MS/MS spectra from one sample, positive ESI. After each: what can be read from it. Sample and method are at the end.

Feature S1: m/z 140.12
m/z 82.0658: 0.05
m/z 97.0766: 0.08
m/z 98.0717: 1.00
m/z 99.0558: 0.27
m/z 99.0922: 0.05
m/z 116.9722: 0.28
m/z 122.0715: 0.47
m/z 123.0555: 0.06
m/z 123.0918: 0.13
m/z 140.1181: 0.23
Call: Fragments with one fitting formula: 99.0922 C5H11N2+, 97.0766 C5H9N2+, 82.0658 C5H8N+. tR 9.6 min.

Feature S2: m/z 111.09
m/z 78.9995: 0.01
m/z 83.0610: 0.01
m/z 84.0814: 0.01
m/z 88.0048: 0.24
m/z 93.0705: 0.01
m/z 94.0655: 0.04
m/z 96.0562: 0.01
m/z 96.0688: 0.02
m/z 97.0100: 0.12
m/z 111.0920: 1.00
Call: Unknown. tR 9.6 min.

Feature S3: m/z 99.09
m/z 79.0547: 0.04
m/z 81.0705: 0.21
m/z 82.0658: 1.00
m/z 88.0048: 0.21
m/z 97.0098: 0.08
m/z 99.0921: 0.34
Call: Unknown. tR 9.6 min.

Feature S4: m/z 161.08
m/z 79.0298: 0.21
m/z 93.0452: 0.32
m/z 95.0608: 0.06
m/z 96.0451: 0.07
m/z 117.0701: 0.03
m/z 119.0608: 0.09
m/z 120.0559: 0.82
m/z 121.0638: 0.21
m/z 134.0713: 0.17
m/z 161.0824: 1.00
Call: Fragments with one fitting formula: 95.0608 C5H7N2+. tR 9.6 min.

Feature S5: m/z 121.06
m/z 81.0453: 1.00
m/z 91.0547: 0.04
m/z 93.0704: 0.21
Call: No confident match or formula. tR 9.6 min.

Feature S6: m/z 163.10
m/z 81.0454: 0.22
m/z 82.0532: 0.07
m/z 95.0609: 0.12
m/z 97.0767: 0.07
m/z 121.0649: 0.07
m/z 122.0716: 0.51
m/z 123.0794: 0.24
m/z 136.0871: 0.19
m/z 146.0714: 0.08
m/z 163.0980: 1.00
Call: Fragments with one fitting formula: 95.0609 C5H7N2+, 81.0454 C4H5N2+. tR 9.6 min.

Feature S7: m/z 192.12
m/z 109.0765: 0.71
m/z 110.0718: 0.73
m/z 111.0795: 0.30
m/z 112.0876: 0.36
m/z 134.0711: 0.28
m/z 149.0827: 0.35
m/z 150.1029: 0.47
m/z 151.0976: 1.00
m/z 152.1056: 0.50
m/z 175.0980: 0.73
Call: Unknown. tR 9.6 min.

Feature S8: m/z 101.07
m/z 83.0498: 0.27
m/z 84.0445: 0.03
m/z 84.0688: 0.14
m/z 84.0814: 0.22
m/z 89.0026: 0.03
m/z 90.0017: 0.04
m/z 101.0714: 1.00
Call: Fragments with one fitting formula: 84.0445 C4H6NO+. tR 9.6 min.

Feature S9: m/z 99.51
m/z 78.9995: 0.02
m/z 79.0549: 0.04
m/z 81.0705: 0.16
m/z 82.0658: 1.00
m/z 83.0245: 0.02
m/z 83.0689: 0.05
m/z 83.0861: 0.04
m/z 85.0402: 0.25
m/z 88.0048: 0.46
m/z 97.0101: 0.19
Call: Unassigned. tR 9.6 min.

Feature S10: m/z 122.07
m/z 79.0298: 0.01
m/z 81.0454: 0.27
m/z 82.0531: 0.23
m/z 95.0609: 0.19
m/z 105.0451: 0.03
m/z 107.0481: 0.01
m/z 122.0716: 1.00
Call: Fragments with one fitting formula: 95.0609 C5H7N2+, 81.0454 C4H5N2+. tR 9.6 min.

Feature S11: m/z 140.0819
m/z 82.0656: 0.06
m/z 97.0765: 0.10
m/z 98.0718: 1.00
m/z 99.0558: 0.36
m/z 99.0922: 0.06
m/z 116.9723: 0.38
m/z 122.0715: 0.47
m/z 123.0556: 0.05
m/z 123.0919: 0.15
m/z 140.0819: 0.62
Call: Fragments with one fitting formula: 99.0558 C4H7N2O+, 97.0765 C5H9N2+, 82.0656 C5H8N+. tR 9.6 min.

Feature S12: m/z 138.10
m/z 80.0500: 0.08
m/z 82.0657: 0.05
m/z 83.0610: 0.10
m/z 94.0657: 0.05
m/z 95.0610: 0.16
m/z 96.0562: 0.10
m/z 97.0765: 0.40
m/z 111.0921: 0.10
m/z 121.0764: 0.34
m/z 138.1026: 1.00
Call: Not annotated. tR 9.6 min.

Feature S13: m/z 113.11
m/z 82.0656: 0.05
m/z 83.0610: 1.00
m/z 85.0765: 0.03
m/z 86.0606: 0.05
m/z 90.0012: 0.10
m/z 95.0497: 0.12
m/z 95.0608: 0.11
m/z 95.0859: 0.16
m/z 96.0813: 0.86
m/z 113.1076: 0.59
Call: Not annotated. tR 9.6 min.

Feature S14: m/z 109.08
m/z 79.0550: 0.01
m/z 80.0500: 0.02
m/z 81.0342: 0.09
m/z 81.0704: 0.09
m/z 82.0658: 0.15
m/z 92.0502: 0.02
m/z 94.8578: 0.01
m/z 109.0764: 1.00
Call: No annotation. tR 9.6 min.

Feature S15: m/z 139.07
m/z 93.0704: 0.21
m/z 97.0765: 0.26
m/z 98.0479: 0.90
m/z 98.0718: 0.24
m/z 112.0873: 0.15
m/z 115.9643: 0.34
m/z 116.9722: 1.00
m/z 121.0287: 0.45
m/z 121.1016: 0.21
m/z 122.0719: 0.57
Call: Unknown. tR 9.6 min.

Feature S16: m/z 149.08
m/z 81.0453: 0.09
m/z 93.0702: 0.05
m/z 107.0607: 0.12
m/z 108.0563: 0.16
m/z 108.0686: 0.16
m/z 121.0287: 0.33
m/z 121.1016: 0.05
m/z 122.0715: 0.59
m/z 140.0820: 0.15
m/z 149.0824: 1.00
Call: Fragments with one fitting formula: 81.0453 C4H5N2+. tR 9.6 min.

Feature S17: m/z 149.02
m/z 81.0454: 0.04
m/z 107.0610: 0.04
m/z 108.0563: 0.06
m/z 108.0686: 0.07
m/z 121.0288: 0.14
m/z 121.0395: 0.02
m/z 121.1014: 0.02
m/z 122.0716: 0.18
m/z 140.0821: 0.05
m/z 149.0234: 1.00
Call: No annotation. tR 9.6 min.

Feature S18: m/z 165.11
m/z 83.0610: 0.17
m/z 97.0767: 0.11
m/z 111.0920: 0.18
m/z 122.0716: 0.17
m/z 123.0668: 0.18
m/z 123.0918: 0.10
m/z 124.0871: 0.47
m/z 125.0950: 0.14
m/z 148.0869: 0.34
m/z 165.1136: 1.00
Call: Fragments with one fitting formula: 111.0920 C6H11N2+, 97.0767 C5H9N2+, 83.0610 C4H7N2+. tR 9.6 min.

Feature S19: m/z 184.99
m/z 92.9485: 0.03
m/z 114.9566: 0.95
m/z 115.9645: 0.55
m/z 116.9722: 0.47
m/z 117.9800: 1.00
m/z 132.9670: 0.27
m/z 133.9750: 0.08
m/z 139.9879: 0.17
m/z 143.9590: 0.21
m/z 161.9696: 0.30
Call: Reads as inorganic or metal-containing ion. Estimated probability 0.80. tR 9.6 min.

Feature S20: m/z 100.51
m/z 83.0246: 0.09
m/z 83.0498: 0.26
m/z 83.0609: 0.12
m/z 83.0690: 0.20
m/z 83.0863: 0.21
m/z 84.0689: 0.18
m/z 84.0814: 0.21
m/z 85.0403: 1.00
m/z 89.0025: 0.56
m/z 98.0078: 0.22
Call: No annotation. tR 9.6 min.

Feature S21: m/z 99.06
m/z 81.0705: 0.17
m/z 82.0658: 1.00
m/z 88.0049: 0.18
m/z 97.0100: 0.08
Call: No annotation. tR 9.6 min.

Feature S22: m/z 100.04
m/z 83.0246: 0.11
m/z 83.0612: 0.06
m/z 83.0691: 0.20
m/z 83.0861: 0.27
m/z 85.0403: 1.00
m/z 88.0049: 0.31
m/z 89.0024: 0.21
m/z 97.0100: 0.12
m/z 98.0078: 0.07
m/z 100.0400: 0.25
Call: No confident match or formula. tR 9.6 min.

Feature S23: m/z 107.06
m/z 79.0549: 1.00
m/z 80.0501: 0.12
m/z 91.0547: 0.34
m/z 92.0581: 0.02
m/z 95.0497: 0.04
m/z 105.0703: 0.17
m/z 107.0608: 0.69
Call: Fragments with one fitting formula: 80.0501 C5H6N+, 79.0549 C6H7+. tR 9.7 min.

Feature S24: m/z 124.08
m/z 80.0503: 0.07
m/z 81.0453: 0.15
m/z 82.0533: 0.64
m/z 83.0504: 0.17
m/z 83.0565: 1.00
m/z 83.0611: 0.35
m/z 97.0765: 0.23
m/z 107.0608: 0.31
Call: Unknown. tR 9.7 min.

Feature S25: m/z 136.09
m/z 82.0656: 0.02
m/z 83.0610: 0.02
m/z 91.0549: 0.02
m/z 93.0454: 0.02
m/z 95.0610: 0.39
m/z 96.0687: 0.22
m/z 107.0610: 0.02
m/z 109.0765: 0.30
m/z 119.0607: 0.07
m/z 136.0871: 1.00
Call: Fragments with one fitting formula: 91.0549 C7H7+. tR 9.7 min.

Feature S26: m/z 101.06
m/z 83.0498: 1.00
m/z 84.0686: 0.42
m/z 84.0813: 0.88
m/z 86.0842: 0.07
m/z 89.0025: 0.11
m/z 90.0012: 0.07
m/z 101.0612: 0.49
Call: Unknown. tR 9.7 min.

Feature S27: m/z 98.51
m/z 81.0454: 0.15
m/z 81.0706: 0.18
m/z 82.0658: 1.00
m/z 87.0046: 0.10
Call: No annotation. tR 9.7 min.

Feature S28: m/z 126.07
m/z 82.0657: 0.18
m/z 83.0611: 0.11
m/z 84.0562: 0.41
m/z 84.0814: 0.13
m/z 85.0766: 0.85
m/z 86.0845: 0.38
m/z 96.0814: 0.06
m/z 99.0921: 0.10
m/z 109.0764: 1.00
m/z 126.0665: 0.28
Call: No annotation. tR 9.7 min.

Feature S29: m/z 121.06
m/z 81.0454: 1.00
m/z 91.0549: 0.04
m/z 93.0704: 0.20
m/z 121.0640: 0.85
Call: Unknown. tR 9.7 min.

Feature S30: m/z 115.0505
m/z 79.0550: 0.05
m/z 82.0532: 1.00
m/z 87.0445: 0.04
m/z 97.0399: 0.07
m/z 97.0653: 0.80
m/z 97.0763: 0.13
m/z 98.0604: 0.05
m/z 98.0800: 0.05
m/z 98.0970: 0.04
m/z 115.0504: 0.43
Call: Fragments with one fitting formula: 97.0399 C4H5N2O+. tR 9.7 min.

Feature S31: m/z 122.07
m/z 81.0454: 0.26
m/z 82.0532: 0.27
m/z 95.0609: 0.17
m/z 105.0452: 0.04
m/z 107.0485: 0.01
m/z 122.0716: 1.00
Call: Fragments with one fitting formula: 95.0609 C5H7N2+, 81.0454 C4H5N2+. tR 9.7 min.

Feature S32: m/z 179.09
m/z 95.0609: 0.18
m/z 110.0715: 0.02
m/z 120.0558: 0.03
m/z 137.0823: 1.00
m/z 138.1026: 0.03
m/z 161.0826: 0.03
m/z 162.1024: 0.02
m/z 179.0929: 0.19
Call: Fragments with one fitting formula: 95.0609 C5H7N2+. tR 9.7 min.

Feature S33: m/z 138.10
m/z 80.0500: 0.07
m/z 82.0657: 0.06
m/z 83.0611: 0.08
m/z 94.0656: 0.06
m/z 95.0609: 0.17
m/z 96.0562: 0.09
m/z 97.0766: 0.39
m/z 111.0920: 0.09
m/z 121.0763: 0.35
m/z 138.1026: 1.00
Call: No annotation. tR 9.7 min.

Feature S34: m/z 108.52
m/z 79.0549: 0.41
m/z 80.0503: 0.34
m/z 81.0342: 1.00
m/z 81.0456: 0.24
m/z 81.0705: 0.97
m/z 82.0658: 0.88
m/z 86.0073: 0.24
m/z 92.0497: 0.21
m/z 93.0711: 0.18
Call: Unknown. tR 9.7 min.

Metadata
MS platform: Q Exactive
Preparation in this study: 137 standards mixed equimolar at 10 uM, serial 1:10 dilutions to 100 pM; analysed on a Q Exactive, injected in triplicate on different days.
Material: mixture of 137 standard compounds
Dose: 10 nM
Method: Q Exactive
Run type: standard
Project: 137 Standarts QE No Background
Keywords: Calibration Curve, 137 Standards
